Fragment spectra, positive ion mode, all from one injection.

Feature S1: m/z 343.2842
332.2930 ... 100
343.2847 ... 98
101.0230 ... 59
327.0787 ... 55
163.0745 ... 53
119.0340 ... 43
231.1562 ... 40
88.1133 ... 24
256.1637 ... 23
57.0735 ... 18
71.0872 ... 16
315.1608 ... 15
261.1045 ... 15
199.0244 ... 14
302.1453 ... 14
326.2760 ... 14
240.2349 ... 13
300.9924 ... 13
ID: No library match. No formula scored well. By mass alone: 101.0230 C4H5O3+. Eluted at 3.7 min.

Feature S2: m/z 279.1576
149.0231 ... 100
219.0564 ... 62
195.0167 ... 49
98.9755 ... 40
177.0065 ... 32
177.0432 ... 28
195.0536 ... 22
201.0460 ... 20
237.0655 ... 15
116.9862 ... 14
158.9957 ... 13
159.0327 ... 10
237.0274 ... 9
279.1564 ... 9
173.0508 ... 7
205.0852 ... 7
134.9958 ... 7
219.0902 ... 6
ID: C16H23O4+; most likely C16H22O4 as [M+H]+. No structure assigned. Much of the strong signal is not assigned to this ion. Eluted at 3.7 min.

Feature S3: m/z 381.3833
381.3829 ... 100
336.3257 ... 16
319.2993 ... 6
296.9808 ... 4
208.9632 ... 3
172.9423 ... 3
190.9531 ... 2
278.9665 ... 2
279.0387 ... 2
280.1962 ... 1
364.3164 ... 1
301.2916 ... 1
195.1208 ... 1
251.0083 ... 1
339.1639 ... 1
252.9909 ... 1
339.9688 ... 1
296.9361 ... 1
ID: The ion is C24H49N2O+. A better scan would help confirm this. Eluted at 3.9 min.

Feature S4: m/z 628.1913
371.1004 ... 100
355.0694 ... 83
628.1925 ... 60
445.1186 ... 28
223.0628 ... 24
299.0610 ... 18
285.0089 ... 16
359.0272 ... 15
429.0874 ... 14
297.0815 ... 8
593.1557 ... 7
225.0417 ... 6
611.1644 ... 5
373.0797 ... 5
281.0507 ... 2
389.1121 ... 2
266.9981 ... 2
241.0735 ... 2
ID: Reads as siloxane background ion. Confidence 0.95. Eluted at 3.9 min.

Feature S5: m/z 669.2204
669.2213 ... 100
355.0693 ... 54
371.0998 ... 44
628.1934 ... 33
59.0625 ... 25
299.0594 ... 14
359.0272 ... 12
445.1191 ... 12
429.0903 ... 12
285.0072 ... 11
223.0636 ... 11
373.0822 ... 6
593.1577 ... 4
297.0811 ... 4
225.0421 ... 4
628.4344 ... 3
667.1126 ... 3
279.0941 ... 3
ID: Reads as siloxane background ion. Confidence 0.95. Eluted at 4.0 min.

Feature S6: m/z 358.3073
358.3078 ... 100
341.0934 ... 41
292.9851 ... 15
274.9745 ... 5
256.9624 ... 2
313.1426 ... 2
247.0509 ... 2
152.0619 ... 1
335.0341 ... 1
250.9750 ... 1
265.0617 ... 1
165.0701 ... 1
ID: Best ion formula, uncertain: C22H41NNaO+. This ion alone may not settle the call. Eluted at 4.0 min.

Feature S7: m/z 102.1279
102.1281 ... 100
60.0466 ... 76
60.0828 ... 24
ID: Best ion formula, uncertain: C6H16N+. Eluted at 4.1 min.

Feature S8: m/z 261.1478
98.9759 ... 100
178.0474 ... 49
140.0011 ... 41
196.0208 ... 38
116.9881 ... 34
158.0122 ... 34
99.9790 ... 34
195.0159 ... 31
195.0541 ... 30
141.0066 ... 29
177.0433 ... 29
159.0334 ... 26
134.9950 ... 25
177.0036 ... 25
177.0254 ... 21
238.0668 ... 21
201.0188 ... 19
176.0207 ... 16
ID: Best ion formula, uncertain: C16H21O3+. This ion alone may not settle the call. Much of the strong signal is not assigned to this ion. Eluted at 4.1 min.

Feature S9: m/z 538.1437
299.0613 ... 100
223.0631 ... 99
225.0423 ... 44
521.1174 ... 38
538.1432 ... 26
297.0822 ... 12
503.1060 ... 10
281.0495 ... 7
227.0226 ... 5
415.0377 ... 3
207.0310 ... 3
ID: Reads as siloxane background ion. Confidence 0.95. Eluted at 4.4 min.

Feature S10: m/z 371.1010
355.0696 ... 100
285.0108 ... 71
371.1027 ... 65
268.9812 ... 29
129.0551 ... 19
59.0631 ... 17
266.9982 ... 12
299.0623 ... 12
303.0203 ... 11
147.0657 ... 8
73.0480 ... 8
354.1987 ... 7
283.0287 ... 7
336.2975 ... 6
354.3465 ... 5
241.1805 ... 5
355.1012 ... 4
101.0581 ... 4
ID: Reads as siloxane background ion. Confidence 0.95. Eluted at 4.5 min.

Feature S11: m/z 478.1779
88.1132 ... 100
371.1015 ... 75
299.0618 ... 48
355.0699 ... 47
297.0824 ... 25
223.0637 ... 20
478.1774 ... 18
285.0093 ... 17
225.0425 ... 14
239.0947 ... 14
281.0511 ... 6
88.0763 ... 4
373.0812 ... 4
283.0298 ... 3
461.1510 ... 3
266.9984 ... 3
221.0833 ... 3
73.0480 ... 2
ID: Reads as siloxane background ion. Confidence 0.95. Eluted at 4.5 min.

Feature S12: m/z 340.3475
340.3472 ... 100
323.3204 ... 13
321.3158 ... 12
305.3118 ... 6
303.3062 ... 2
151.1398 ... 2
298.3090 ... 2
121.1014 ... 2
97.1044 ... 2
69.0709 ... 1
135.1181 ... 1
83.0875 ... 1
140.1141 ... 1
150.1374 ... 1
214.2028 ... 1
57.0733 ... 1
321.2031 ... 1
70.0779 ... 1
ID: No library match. No formula scored well. Losses from the precursor: NH3 to 323.3204. By mass alone: 121.1014 C9H13+, 69.0709 C5H9+. Eluted at 4.5 min.

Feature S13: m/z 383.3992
383.3978 ... 100 C24H51N2O+ (precursor)
338.3413 ... 59 C22H44NO+ (loss of C2H7N)
362.3295 ... 39
321.3139 ... 8
303.2989 ... 6
81.0696 ... 3 C6H9+
362.1724 ... 3
159.1235 ... 2
318.1508 ... 2
296.3006 ... 2
282.2819 ... 2
198.1952 ... 1
102.1056 ... 1
177.1617 ... 1
121.1014 ... 1
ID: The ion is C24H51N2O+. A better scan would help confirm this. Confidence 0.91. Eluted at 4.6 min.
Ranked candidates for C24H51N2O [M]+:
- trimethyl-[3-(octadecanoylamino)propyl]azanium, CCCCCCCCCCCCCCCCCC(=O)NCCC[N+](C)(C)C, p=30%
- something else, p=70%

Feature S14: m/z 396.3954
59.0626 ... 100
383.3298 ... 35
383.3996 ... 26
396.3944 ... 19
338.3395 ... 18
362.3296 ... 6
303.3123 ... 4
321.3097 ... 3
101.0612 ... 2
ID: Best ion formula, uncertain: C24H50N3O+. This ion alone may not settle the call. Much of the strong signal is not assigned to this ion. Eluted at 4.6 min.

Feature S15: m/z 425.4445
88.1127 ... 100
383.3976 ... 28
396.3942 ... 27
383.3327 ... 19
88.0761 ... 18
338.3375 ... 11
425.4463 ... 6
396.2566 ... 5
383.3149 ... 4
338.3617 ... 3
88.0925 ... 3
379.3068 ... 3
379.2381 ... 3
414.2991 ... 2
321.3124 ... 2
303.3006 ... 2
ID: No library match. Formula candidates: C27H57N2O+, score 0.10. Losses from the precursor: C3H6 to 383.3976. By mass alone: 88.1127 C5H14N+, 88.0761 C4H10NO+. Eluted at 4.6 min.

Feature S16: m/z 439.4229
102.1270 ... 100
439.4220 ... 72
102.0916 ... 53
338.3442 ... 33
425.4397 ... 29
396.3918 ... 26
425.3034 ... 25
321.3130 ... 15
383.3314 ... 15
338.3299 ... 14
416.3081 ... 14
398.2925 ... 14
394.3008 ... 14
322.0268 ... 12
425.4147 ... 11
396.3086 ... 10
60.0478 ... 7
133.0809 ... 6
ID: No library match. No formula scored well. By mass alone: 102.1270 C6H16N+, 102.0916 C5H12NO+. Eluted at 4.6 min.

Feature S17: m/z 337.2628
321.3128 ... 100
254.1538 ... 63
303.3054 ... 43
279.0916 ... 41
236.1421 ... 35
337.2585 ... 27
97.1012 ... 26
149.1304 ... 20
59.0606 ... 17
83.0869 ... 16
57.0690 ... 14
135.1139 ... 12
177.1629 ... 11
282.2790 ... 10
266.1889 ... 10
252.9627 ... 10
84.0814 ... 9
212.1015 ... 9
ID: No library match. No formula scored well. By mass alone: 97.1012 C7H13+, 84.0814 C5H10N+, 59.0606 C2H7N2+, 57.0690 C4H9+. Eluted at 4.6 min.

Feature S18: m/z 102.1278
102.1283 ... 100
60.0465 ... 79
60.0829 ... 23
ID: Best ion formula, uncertain: C6H16N+. Eluted at 4.7 min.

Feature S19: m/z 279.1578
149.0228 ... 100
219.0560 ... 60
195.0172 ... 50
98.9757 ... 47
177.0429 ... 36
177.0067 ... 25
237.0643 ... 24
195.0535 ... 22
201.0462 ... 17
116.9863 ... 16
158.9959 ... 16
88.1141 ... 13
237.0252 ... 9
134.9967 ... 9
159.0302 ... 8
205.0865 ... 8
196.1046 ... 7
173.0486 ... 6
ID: C16H23O4+; most likely C16H22O4 as [M+H]+. No structure assigned. Much of the strong signal is not assigned to this ion. Eluted at 4.7 min.

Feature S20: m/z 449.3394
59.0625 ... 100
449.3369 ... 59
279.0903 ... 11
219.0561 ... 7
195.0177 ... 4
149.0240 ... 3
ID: Best ion formula, uncertain: C26H50KO3+. This ion alone may not settle the call. Much of the strong signal is not assigned to this ion. Eluted at 4.7 min.

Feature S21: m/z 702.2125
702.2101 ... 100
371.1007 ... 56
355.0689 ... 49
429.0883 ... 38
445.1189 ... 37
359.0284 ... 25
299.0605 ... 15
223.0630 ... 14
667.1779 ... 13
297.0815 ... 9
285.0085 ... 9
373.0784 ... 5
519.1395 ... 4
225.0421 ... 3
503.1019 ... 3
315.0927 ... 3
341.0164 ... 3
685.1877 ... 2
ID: Reads as siloxane background ion. Confidence 0.95. Eluted at 4.9 min.

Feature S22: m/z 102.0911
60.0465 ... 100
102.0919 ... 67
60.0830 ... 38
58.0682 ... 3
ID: Best ion formula, uncertain: C5H12NO+. Eluted at 4.9 min.

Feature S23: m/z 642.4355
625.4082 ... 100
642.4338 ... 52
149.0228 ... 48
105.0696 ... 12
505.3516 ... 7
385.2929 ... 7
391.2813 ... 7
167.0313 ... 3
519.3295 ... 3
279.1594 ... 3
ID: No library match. No formula scored well. Losses from the precursor: NH3 to 625.4082. By mass alone: 105.0696 C8H9+. Eluted at 5.0 min.

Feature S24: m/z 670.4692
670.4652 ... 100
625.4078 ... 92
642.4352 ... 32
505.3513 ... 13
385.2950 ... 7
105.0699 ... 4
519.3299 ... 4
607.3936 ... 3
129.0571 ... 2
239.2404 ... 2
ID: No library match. Formula candidates: C40H64NO7+, score 0.64. Top candidate: [M+H]+ of C40H63NO7. If C40H64NO7+: fragments: 642.4352 C38H60NO7+, 625.4078 C38H57O7+, 519.3299 C30H47O7+, 505.3513 C30H49O6+, 385.2950 C22H41O5+, 105.0699 C8H9+. Losses from the precursor: C2H4 to 642.4352, C2H7N to 625.4078. Eluted at 5.0 min.

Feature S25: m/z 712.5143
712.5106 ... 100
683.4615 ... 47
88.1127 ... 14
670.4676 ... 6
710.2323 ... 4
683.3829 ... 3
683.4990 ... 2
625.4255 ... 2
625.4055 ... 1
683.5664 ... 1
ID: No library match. No formula scored well. Losses from the precursor: C3H6 to 670.4676. By mass alone: 88.1127 C5H14N+. Eluted at 5.0 min.

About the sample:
Sample: material: lipid standards; run type: standard
Dataset: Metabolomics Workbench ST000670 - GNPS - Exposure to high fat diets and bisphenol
